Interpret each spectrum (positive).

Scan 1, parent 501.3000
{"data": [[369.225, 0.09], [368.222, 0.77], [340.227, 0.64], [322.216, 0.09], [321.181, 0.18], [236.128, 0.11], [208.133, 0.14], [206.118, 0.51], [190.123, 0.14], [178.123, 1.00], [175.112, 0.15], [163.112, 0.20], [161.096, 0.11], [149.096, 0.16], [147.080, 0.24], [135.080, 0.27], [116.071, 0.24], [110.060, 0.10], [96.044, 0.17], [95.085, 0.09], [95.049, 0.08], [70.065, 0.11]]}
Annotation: Tentative formulas, best first: C25H45N2O6S+ 0.26. Low-mass fragments fit 163.112 C11H15O+, 149.096 C10H13O+, 135.080 C9H11O+, 116.071 C5H10NO2+, 110.060 C6H8NO+, 96.044 C5H6NO+, 95.085 C7H11+, 95.049 C6H7O+, 70.065 C4H8N+. It comes off at 3.7 min.

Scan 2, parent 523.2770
{"data": [[523.278, 1.00, "precursor"], [427.229, 0.03], [426.225, 0.28, "C23H33NNaO5+ (loss of C5H7NO)"], [408.215, 0.02], [373.173, 0.14, "C18H26N2NaO5+ (loss of C10H14O)"], [344.166, 0.02], [343.163, 0.35, "C17H24N2NaO4+ (loss of C11H16O2)"], [299.173, 0.01], [276.120, 0.16, "C13H19NNaO4+"], [247.113, 0.02], [246.110, 0.34, "C12H17NNaO3+"], [138.052, 0.01], [70.065, 0.01]]}
Annotation: Ion formula probably C28H40N2NaO6+. It comes off at 3.7 min.

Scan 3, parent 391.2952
{"data": [[346.238, 0.10, "C21H32NO3+ (loss of C2H7N)"], [328.227, 0.61, "C21H30NO2+ (loss of C2H9NO)"], [310.216, 0.13, "C21H28NO+ (loss of C2H11NO2)"], [300.231, 0.11, "C20H30NO+ (loss of C3H9NO2)"], [210.149, 0.14, "C12H20NO2+ (loss of C11H19NO)"], [196.133, 0.35, "C11H18NO2+ (loss of C12H21NO)"], [178.123, 0.07, "C11H16NO+"], [166.123, 0.09, "C10H16NO+"], [163.112, 0.08, "C11H15O+"], [152.107, 0.07, "C9H14NO+"], [150.091, 0.18, "C9H12NO+"], [149.023, 0.12, "C8H5O3+"], [145.101, 0.09, "C11H13+"], [135.080, 1.00, "C9H11O+"], [133.101, 0.07, "C10H13+"], [110.060, 0.11, "C6H8NO+"], [107.085, 0.08, "C8H11+"], [96.044, 0.17, "C5H6NO+"], [95.085, 0.07, "C7H11+"], [93.070, 0.08, "C7H9+"], [81.070, 0.07, "C6H9+"], [81.034, 0.07, "C5H5O+"]]}
Annotation: Ion formula probably C23H39N2O3+. It comes off at 3.7 min.

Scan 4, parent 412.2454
{"data": [[412.246, 1.00, "precursor"], [341.248, 0.01], [233.134, 0.02], [232.131, 0.39, "C12H19NNaO2+ (loss of C11H16O2)"], [171.117, 0.02, "C13H15+"], [149.096, 0.01], [145.101, 0.02, "C11H13+"], [135.081, 0.04, "C9H11O+"], [131.085, 0.03, "C10H11+"], [121.101, 0.02, "C9H13+"], [119.085, 0.03, "C9H11+"], [113.000, 0.12], [109.101, 0.03, "C8H13+"], [107.085, 0.02, "C8H11+"], [105.070, 0.02, "C8H9+"], [95.086, 0.03, "C7H11+"], [93.070, 0.03, "C7H9+"], [85.101, 0.01], [81.070, 0.03, "C6H9+"], [75.044, 0.04, "C3H7O2+"], [71.086, 0.02, "C5H11+"], [57.070, 0.03, "C4H9+"]]}
Annotation: Ion formula probably C23H35NNaO4+. It comes off at 3.7 min.

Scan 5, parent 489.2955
{"data": [[400.249, 0.33, "C24H34NO4+ (loss of C3H7NO2)"], [382.237, 0.27, "C24H32NO3+ (loss of C3H9NO3)"], [372.254, 0.92, "C23H34NO3+ (loss of C4H7NO3)"], [354.243, 1.00, "C23H32NO2+ (loss of C4H9NO4)"], [258.185, 0.17, "C17H24NO+"], [192.138, 0.28, "C12H18NO+"], [189.127, 0.24, "C13H17O+"], [178.123, 0.19, "C11H16NO+"], [176.107, 0.20, "C11H14NO+"], [166.123, 0.55, "C10H16NO+"], [163.112, 0.20, "C11H15O+"], [161.132, 0.20, "C12H17+"], [150.091, 0.66, "C9H12NO+"], [136.076, 0.17, "C8H10NO+"], [135.080, 0.42, "C9H11O+"], [110.060, 0.18, "C6H8NO+"], [109.065, 0.61, "C7H9O+"], [107.086, 0.21, "C8H11+"], [96.044, 0.53, "C5H6NO+"], [93.070, 0.24, "C7H9+"], [81.070, 0.16, "C6H9+"], [73.029, 0.22, "C3H5O2+"]]}
Annotation: Ion formula probably C27H41N2O6+. It comes off at 3.7 min.

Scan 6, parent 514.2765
{"data": [[514.277, 1.00, "precursor"], [400.249, 0.14, "C24H34NO4+ (loss of C3H7NaO3)"], [382.239, 0.03, "C24H32NO3+ (loss of C3H9NaO4)"], [372.253, 0.14, "C23H34NO3+ (loss of C4H7NaO4)"], [354.242, 0.17, "C23H32NO2+ (loss of C4H9NaO5)"], [336.232, 0.04, "C23H30NO+ (loss of C4H11NaO6)"], [318.167, 0.37, "C16H25NNaO4+ (loss of C11H16O3)"], [298.217, 0.04, "C20H28NO+"], [288.156, 0.20, "C15H23NNaO3+"], [250.180, 0.11, "C15H24NO2+"], [249.110, 0.08, "C12H18NaO4+"], [222.149, 0.09, "C13H20NO2+"], [220.169, 0.04, "C14H22NO+"], [196.133, 0.17, "C11H18NO2+"], [163.112, 0.04, "C11H15O+"], [161.096, 0.05, "C11H13O+"], [150.092, 0.04, "C9H12NO+"], [135.080, 0.05, "C9H11O+"], [133.101, 0.04, "C10H13+"], [110.060, 0.03, "C6H8NO+"], [96.044, 0.03, "C5H6NO+"], [81.070, 0.03, "C6H9+"]]}
Annotation: Ion formula probably C27H41NNaO7+. It comes off at 3.7 min.

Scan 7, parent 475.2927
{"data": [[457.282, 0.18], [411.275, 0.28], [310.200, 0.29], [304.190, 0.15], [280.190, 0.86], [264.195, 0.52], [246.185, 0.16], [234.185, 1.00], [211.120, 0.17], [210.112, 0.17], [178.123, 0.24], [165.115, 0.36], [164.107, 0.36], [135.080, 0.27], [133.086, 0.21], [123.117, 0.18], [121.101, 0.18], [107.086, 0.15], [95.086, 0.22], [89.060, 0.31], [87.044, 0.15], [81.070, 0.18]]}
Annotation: Tentative formulas, best first: C23H44N2O6P+ 0.14. Losses from the precursor: H2O to 457.282. Low-mass fragments fit 164.107 C10H14NO+, 135.080 C9H11O+, 133.086 C6H13O3+, 123.117 C9H15+, 121.101 C9H13+, 107.086 C8H11+, 95.086 C7H11+, 89.060 C4H9O2+, 87.044 C4H7O2+, 81.070 C6H9+. It comes off at 3.8 min.

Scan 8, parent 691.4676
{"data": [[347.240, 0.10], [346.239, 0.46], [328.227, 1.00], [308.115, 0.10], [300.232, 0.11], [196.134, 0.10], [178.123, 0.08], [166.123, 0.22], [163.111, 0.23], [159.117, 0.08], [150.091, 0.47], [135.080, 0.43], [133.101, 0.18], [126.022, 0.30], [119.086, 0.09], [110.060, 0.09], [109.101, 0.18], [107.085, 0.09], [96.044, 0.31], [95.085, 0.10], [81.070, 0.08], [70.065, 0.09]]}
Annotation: Low-mass fragments fit 166.123 C10H16NO+, 163.111 C11H15O+, 159.117 C12H15+, 133.101 C10H13+, 119.086 C9H11+, 110.060 C6H8NO+, 109.101 C8H13+, 107.085 C8H11+, 96.044 C5H6NO+, 95.085 C7H11+, 81.070 C6H9+, 70.065 C4H8N+. It comes off at 3.8 min.

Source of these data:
Source given for the study: environmental samples
Instrument: Q Exactive
Study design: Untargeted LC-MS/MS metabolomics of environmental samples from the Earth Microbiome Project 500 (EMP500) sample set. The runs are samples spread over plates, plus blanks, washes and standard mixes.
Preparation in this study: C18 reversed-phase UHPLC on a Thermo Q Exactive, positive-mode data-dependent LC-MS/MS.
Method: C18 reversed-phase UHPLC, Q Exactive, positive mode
Study: EMP 500 Metabolomics
